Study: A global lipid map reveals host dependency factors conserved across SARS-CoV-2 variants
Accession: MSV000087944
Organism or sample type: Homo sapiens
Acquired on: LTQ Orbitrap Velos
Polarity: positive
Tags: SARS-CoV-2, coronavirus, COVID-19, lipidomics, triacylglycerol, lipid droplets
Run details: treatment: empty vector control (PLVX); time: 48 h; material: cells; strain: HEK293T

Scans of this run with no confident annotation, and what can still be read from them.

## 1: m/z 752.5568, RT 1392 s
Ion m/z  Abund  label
95.0857  9  C7H11+
97.0650  9  C6H9O+
97.1013  8  C7H13+
109.1014  7  C8H13+
120.9664  59
121.1015  9  C9H13+
135.1171  10  C10H15+
145.9981  13  C2H6NNaO3P+
149.1329  5  C11H17+
164.0087  100  C2H8NNaO4P+
250.2535  5  C17H32N+
265.2529  7  C18H33O+
279.2688  6  C19H35O+
307.3002  37  C21H39O+
414.2752  7  C20H42NNaO4P+
441.2384  27  C21H39NaO6P+
445.2696  8  C21H43NaO6P+
589.5568  32  C39H73O3+
611.5387  27  C39H72NaO3+
629.5483  6  C39H74NaO4+
709.5157  96  C39H75NaO7P+ loss of C2H5N
752.5577  13  precursor
Ion C41H80NNaO7P+, likely [M+Na]+ of C41H80NO7P; structure open. A better scan would help confirm this.

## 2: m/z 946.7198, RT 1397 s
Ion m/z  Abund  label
374.2343  2
504.4193  3
576.4208  2
577.6010  3
604.8015  2
690.4838  5
774.7182  3
776.7451  14
800.6313  3
801.4894  3
808.8535  3
812.7723  3
818.4791  3
822.8594  2
864.6879  100
878.5632  4
886.6778  20  C50H94O12+•
888.6371  7
896.7586  4
900.6576  3
927.7111  7
928.8383  20
Tentative composition C52H100NO13+. A better scan would help confirm this.

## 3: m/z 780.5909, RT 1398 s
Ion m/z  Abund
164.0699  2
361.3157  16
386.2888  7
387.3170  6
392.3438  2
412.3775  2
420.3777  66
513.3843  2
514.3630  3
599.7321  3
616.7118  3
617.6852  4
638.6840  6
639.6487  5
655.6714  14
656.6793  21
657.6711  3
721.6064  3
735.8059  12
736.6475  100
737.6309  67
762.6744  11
Tentative composition C45H83NO7P+. Some main peaks are unassigned, so the spectrum may be mixed.

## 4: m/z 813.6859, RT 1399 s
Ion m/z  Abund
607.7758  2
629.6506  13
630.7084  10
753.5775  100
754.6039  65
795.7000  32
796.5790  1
Tentative composition C47H94N2O6P+. A better scan would help confirm this. Some main peaks are unassigned, so the spectrum may be mixed.

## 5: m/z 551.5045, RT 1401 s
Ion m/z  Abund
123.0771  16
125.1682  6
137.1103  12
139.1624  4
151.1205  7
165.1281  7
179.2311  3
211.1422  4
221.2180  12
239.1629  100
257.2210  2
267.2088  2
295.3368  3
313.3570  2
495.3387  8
The ion is C35H67O4+. A better scan would help confirm this.

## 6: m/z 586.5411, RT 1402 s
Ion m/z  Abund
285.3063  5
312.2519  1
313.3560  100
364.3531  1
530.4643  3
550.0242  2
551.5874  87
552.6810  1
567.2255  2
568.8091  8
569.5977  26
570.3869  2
The ion is C35H72NO5+. A better scan would help confirm this. Some main peaks are unassigned, so the spectrum may be mixed.

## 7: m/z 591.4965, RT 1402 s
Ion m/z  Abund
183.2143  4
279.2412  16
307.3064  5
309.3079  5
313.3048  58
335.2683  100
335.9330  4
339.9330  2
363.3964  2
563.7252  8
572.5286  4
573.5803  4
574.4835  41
Tentative composition C35H68NaO5+. This ion alone may not settle the call.

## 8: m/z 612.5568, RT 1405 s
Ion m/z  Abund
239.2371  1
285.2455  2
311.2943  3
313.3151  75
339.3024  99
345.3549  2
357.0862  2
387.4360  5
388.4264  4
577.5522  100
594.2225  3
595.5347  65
Tentative composition C37H74NO5+. A better scan would help confirm this. Some main peaks are unassigned, so the spectrum may be mixed.

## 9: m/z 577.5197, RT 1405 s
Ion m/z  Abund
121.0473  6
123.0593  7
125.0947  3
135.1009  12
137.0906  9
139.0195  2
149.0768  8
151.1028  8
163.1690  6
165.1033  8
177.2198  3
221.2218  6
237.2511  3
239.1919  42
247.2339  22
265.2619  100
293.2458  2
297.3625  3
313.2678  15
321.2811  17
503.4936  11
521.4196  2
The ion is C37H69O4+. A better scan would help confirm this. Some main peaks are unassigned, so the spectrum may be mixed.

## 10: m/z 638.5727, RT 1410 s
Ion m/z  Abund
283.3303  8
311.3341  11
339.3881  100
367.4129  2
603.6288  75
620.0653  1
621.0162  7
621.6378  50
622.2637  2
Tentative composition C39H76NO5+. Some main peaks are unassigned, so the spectrum may be mixed.

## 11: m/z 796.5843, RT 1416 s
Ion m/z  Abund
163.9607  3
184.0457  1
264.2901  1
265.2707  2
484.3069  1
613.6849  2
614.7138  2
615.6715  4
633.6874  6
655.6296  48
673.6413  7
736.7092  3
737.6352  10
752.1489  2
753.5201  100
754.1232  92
Tentative composition C43H84NNaO8P+. A better scan would help confirm this. Some main peaks are unassigned, so the spectrum may be mixed.

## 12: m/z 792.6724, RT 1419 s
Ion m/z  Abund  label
252.2693  12  C17H34N+
264.2692  100  C18H34N+
266.2848  1
282.2798  12  C18H36NO+
600.6097  2
612.6092  3
614.6247  5  C42H80NO+
630.6198  3
792.6797  1  precursor
Likely the lipid HexCer 42:2;O2 (C48H91NO8, [M+H-H2O]+).

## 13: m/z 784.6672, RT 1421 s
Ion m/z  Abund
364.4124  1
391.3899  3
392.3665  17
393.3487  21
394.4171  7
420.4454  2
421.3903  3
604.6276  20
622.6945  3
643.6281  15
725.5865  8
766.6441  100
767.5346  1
Tentative composition C46H90NO8+. A better scan would help confirm this. Some main peaks are unassigned, so the spectrum may be mixed.

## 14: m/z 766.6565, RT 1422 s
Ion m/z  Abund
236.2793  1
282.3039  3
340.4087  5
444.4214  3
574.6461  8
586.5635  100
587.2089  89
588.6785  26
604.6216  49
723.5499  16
Tentative composition C46H88NO7+.

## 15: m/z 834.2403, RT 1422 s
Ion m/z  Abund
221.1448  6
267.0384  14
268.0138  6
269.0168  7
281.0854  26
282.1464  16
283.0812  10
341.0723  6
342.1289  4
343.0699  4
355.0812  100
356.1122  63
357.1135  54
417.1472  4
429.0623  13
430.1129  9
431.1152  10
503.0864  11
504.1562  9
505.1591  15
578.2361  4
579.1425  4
Reads as siloxane background ion. A better scan would help confirm this.
